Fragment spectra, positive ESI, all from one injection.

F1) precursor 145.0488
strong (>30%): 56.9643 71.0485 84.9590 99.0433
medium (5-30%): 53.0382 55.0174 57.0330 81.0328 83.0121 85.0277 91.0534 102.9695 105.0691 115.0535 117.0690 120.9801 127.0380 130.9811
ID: Ion formula C6H9O4+; adduct and structure open. Some main peaks are unassigned, so the spectrum may be mixed. RT = 8.6 min

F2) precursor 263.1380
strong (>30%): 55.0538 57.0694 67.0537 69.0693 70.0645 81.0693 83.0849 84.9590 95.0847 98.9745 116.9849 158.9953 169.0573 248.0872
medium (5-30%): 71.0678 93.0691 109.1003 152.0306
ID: Ion formula probably C14H19N2O3+. This spectrum alone may not be enough to confirm it. Estimated probability 0.72. RT = 8.6 min.
Assigned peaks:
109.1003: C8H13+
95.0847: C7H11+
93.0691: C7H9+
83.0849: C6H11+
81.0693: C6H9+
70.0645: C4H8N+
69.0693: C5H9+
67.0537: C5H7+
57.0694: C4H9+
55.0538: C4H7+

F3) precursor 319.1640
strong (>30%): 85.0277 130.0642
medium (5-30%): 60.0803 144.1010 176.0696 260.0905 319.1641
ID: Tentatively C[N+](C)(C)CC(CC(=O)[O-])OC(=O)Cc1c[nH]c2ccccc12 (C17H22N2O4, [M+H]+). Class: Indoles and derivatives. Estimated probability 0.62. RT = 8.6 min.
Assigned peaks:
319.1641: C17H23N2O4+ precursor
260.0905: C14H14NO4+ (C3H9N lost)
176.0696: C10H10NO2+
144.1010: C7H14NO2+
130.0642: C9H8N+
85.0277: C4H5O2+
60.0803: C3H10N+
Ranked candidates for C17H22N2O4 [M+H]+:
C[N+](C)(C)CC(CC(=O)[O-])OC(=O)Cc1c[nH]c2ccccc12 (62%)
other (38%)

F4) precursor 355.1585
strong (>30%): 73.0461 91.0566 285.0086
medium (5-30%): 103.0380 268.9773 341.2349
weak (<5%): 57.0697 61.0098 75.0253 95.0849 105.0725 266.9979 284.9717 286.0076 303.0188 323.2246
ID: Reads as siloxane background ion. Estimated probability 0.95. RT = 8.6 min

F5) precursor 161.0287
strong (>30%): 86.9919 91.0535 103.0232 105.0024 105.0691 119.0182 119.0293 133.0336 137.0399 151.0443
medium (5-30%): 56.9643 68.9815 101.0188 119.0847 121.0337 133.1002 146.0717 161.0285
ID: Neutral losses: CO to 133.0336, C2H2O to 119.0182. RT = 8.6 min

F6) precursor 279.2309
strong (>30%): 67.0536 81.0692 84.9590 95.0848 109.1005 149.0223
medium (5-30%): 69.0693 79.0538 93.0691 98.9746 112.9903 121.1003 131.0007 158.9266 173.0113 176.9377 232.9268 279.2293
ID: Ion formula probably C18H31O2+. Some main peaks are unassigned, so the spectrum may be mixed. RT = 8.6 min

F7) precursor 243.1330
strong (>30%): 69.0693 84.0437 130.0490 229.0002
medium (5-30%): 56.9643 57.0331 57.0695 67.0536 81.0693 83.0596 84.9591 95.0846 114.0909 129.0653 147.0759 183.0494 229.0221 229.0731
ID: Ion C11H19N2O4+, likely [M+H]+ of C11H18N2O4; structure open. Class: Carboxylic acids and derivatives. Estimated probability 0.87. RT = 8.6 min.
Assigned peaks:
147.0759: C5H11N2O3+ (C6H8O lost)
130.0490: C5H8NO3+
129.0653: C5H9N2O2+
114.0909: C6H12NO+
95.0846: C7H11+
84.0437: C4H6NO+
83.0596: C4H7N2+
81.0693: C6H9+
69.0693: C5H9+
67.0536: C5H7+
57.0695: C4H9+
57.0331: C3H5O+

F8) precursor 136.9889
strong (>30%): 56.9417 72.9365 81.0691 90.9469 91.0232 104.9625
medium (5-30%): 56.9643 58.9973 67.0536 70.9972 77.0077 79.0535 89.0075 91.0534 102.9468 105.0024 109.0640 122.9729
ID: Probably not a sample metabolite as such: iron adduct ion, FeC2H9O3+. Estimated probability 0.97. RT = 8.6 min

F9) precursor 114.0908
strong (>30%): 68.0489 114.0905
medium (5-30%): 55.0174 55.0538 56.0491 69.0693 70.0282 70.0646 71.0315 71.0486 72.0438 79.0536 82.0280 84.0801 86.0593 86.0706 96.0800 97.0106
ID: Ion C6H12NO+, likely [M+H]+ of C6H11NO; structure open. Estimated probability 0.72. RT = 8.6 min.
Assigned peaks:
114.0905: C6H12NO+ precursor
96.0800: C6H10N+ (H2O lost)
86.0593: C4H8NO+ (C2H4 lost)
84.0801: C5H10N+ (CH2O lost)
79.0536: C6H7+ (H2O + NH3 lost)
72.0438: C3H6NO+ (C3H6 lost)
71.0486: C4H7O+ (C2H5N lost)
70.0646: C4H8N+ (C2H4O lost)
70.0282: C3H4NO+ (C3H8 lost)
69.0693: C5H9+ (CH3NO lost)
68.0489: C4H6N+ (C2H6O lost)
56.0491: C3H6N+ (C3H6O lost)
55.0538: C4H7+ (C2H5NO lost)
55.0174: C3H3O+ (C3H9N lost)
Ranked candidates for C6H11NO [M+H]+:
Caprolactam, OC1=NCCCCC1 (33%)
2-imino-4-methylpentanal, CC(C)CC(=N)C=O (5%)
2-iminohexanal, CCCCC(=N)C=O (5%)
other (57%)

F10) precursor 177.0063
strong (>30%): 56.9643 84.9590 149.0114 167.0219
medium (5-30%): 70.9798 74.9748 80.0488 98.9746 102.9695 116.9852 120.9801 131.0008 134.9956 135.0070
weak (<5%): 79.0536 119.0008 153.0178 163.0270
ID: Probably not a sample metabolite as such: calcium adduct ion, CaC4H9O5+. Estimated probability 0.90. RT = 8.6 min

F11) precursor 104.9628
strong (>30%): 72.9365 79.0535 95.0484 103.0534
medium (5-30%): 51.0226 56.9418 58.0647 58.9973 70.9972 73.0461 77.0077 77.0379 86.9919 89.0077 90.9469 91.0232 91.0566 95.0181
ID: Neutral losses: CH4O to 72.9365. RT = 8.7 min

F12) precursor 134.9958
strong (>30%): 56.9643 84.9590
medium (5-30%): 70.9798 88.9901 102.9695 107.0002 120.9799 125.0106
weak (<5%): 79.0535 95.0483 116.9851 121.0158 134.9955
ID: Probably not a sample metabolite as such: calcium adduct ion, CaC2H7O4+. Estimated probability 0.78. RT = 8.7 min

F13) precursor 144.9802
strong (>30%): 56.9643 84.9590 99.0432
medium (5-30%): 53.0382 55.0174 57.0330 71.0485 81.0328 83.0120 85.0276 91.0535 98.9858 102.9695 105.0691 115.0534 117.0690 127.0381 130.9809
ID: Neutral losses: C2H2O to 102.9695, C2H4O2 to 84.9590. Fragments with one fitting formula: 83.0120 C4H3O2+. RT = 8.7 min

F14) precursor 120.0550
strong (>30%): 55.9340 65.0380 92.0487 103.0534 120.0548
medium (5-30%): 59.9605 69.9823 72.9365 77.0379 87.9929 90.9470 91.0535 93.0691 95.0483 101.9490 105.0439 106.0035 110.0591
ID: Ion formula C6H6N3+; adduct and structure open. RT = 8.7 min

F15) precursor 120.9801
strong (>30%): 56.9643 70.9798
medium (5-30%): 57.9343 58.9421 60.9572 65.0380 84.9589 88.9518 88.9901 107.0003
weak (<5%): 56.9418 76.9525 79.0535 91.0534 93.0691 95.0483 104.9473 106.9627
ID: Reads as inorganic or metal-containing ion. Estimated probability 0.80. RT = 8.7 min

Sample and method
Source: Homo sapiens
Instrument: Orbitrap Fusion Lumos
Group: suite 1 material B
Material: plasma (NIST RM 8231 suite)
Method: C18 HSS T3, positive mode
Extract: cold ethanol protein precipitation
Data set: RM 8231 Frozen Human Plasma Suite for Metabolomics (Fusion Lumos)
